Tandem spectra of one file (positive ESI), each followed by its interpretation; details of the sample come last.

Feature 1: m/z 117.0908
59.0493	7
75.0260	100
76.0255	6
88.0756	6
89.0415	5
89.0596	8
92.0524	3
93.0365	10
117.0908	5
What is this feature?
Ion formula C6H13O2+; adduct and structure open. May be an in-source fragment. Much of the strong signal is not assigned to this ion. It comes off at 7.5 min.

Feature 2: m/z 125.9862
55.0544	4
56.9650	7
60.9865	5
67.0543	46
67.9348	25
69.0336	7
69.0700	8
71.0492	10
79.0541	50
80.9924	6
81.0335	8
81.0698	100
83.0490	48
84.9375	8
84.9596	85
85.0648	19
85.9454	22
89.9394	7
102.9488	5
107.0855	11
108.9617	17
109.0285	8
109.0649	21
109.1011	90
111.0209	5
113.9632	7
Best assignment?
No confident match or formula. It comes off at 7.6 min.

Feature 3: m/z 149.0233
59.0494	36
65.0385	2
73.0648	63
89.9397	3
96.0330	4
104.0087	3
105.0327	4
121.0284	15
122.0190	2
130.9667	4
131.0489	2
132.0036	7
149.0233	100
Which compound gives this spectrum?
Best ion formula, uncertain: C8H5O3+. This spectrum alone may not be enough to confirm it. It comes off at 7.6 min.

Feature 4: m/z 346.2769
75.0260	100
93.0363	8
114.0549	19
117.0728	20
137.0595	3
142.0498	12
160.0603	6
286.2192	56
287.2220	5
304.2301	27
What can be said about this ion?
Neutral losses: C3H6 to 304.2301. By mass alone: 142.0498 C6H8NO3+, 114.0549 C5H8NO2+. Formula candidates: C19H40NO2S+ (70% of fragment height). It comes off at 7.6 min.

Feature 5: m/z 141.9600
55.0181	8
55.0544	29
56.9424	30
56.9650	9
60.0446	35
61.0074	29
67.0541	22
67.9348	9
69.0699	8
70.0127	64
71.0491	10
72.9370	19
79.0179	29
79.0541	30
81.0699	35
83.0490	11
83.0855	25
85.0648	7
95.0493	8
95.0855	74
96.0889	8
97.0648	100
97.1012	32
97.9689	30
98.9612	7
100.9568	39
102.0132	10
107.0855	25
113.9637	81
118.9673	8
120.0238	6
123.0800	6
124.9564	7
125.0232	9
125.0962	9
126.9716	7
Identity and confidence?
Unknown. It comes off at 7.6 min.

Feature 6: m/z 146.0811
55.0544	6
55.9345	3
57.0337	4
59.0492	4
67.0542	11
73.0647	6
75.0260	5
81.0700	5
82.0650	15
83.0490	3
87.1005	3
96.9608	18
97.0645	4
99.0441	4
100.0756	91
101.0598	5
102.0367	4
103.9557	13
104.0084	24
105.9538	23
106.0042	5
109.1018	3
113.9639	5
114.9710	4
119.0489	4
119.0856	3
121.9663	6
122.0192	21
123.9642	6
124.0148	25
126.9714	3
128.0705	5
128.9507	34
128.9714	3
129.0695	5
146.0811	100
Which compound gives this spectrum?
Likely formula C6H11NO3 ([M+H]+, ion C6H12NO3+). It comes off at 7.6 min.

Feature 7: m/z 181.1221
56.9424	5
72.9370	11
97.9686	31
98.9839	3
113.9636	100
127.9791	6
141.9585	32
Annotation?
Best ion formula, uncertain: C11H17O2+. This spectrum alone may not be enough to confirm it. Much of the strong signal is not assigned to this ion. It comes off at 7.6 min.

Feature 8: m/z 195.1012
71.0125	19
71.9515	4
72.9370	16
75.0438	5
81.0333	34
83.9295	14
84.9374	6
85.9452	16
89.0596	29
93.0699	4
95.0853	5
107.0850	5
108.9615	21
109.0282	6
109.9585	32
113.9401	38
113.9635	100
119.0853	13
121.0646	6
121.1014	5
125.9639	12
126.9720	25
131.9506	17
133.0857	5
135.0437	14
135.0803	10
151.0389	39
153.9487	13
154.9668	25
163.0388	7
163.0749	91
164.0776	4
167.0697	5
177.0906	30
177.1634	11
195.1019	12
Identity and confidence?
Likely formula C11H14O3 ([M+H]+, ion C11H15O3+). Much of the strong signal is not assigned to this ion. It comes off at 7.7 min.

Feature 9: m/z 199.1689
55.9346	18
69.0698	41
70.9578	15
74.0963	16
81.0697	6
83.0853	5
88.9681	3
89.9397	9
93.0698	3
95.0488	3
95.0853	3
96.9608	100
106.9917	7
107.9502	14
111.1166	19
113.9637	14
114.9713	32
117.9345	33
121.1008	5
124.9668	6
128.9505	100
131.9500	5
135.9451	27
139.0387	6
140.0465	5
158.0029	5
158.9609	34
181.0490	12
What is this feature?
Best ion formula, uncertain: C12H23O2+. Much of the strong signal is not assigned to this ion. It comes off at 7.7 min.

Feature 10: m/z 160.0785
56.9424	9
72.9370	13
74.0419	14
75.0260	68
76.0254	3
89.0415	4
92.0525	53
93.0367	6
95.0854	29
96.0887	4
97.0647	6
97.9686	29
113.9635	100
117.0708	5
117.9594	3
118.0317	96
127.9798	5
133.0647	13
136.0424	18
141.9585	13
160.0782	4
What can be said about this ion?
Neutral losses: C3H6 to 118.0317. By mass alone: 97.0647 C6H9O+, 95.0854 C7H11+. It comes off at 7.7 min.

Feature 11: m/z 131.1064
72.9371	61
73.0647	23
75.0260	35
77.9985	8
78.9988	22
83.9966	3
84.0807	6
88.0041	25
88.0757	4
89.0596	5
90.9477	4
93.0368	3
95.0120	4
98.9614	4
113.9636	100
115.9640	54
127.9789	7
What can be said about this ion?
Likely formula C7H14O2 ([M+H]+, ion C7H15O2+). Much of the strong signal is not assigned to this ion. It comes off at 7.7 min.

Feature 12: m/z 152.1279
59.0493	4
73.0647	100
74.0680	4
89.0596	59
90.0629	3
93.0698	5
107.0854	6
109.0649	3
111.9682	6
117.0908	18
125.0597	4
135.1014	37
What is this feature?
[M+NH4]+ of C6H14O3; a weak lead is 2-(2-Ethoxyethoxy)ethanol, CCOCCOCCO or something close to it. Likely class: Organooxygen compounds. Confidence 0.51. It comes off at 7.7 min.
Peaks: 73.0647 = C4H9O+; 89.0596 = C4H9O2+; 117.0908 = C6H13O2+; 135.1014 = C6H15O3+
Chance of each structure for C6H14O3 [M+NH4]+: 2-(2-Ethoxyethoxy)ethanol, CCOCCOCCO: 0.39; something else: 0.61

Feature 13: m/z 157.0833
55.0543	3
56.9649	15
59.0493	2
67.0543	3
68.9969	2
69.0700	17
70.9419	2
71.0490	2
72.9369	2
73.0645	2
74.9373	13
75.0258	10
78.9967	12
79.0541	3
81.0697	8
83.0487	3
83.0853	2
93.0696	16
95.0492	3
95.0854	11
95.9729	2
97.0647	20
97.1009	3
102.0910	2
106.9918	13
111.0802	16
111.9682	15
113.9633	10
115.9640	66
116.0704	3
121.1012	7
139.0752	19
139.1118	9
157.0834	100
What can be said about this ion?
Ion formula C6H14NaO3+; adduct and structure open. This ion alone may not settle the call. Much of the strong signal is not assigned to this ion. It comes off at 7.7 min.

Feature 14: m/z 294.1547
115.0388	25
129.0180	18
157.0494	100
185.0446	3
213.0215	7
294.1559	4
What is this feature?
Likely Triethyl citrate, CCOC(=O)CC(O)(CC(=O)OCC)C(=O)OCC or a close isomer (C12H20O7, [M+NH4]+). Likely class: Carboxylic acids and derivatives. Confidence 0.75. It comes off at 7.7 min.
Peaks: 115.0388 = C5H7O3+; 129.0180 = C5H5O4+; 157.0494 = C7H9O4+; 294.1559 = C12H24NO7+ (precursor)
Chance of each structure for C12H20O7 [M+NH4]+: Triethyl citrate, CCOC(=O)CC(O)(CC(=O)OCC)C(=O)OCC: 0.43; something else: 0.57

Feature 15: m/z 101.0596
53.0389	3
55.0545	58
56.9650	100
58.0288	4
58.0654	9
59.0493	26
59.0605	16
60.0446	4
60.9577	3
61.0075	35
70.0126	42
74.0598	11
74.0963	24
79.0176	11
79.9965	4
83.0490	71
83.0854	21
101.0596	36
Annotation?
Likely formula C5H8O2 ([M+H]+, ion C5H9O2+). It comes off at 7.7 min.

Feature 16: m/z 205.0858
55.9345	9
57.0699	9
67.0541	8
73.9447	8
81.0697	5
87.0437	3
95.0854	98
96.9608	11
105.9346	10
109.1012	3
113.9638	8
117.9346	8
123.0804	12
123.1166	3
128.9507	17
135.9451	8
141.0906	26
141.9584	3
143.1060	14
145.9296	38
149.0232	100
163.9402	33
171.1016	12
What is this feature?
Best ion formula, uncertain: C12H13O3+. It comes off at 7.7 min.

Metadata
The study covers: Bacteria, Fungi
MS platform: Q Exactive Plus
Extract: 50% methanol soak
Material: wood shavings extract
Method: reverse phase LC-MS/MS, Q Exactive Plus
Project: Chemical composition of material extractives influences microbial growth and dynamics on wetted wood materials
